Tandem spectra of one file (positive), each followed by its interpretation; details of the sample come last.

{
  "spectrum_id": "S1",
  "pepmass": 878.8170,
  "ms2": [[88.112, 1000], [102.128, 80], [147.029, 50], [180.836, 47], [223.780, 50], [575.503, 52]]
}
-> Ion formula probably C55H108NO6+. (p = 0.87).
Peak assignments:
  147.029 C5H7O5+

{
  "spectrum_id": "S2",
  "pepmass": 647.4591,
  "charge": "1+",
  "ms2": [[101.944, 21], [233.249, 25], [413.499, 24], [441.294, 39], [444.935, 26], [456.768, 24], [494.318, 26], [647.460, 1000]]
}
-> Tentatively Irgafos 168, CC(C)(C)c1ccc(OP(Oc2ccc(C(C)(C)C)cc2C(C)(C)C)Oc2ccc(C(C)(C)C)cc2C(C)(C)C)c(C(C)(C)C)c1 (C42H63O3P, [M+H]+).

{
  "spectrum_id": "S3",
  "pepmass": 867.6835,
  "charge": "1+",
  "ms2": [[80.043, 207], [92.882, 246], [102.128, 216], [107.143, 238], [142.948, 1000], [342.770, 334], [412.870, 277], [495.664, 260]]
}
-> Ion formula C53H96KO6+; adduct and structure open. This ion alone may not settle the call. Some main peaks are unassigned, so the spectrum may be mixed.

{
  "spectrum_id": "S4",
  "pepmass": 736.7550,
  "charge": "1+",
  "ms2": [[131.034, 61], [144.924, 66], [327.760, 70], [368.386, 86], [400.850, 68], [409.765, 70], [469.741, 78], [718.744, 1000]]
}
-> Likely the lipid Cer 48:0;O2 (C48H97NO3, [M+H]+). (p = 0.80).
Peak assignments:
  718.744 C48H96NO2+ (loss of H2O)

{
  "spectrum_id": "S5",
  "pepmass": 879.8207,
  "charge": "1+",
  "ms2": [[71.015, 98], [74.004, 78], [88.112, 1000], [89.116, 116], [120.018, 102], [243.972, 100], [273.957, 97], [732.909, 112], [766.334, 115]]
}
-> Ion formula probably C55H108NO6+. The selected precursor is its M+1 isotope peak. (p = 0.83).

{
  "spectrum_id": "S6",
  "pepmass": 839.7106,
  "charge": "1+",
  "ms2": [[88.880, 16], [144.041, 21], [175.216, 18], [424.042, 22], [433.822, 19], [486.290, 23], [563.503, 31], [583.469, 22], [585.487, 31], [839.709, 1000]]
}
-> Ion formula probably C52H96NaO6+.

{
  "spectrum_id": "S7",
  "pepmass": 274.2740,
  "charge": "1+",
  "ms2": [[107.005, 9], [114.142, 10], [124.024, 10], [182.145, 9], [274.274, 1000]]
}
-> Ion formula probably C16H36NO2+.

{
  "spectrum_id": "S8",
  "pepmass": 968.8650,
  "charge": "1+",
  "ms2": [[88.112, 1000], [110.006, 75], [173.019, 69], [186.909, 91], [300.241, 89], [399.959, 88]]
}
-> Ion formula probably C62H114NO6+. (p = 0.83).

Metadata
Sample origin: Homo sapiens
MS platform: Thermo Q Exactive Orbitrap
Genotype: wild type control
Extract: butanol-methanol 1:1
Material: prostate cancer cells
Strain: 22Rv1
Sample: chromatography: Reversed phase; Acquity CSH C18 (100 x 2.1mm, 1.7um); condition: 22rv1_CTL
Dataset: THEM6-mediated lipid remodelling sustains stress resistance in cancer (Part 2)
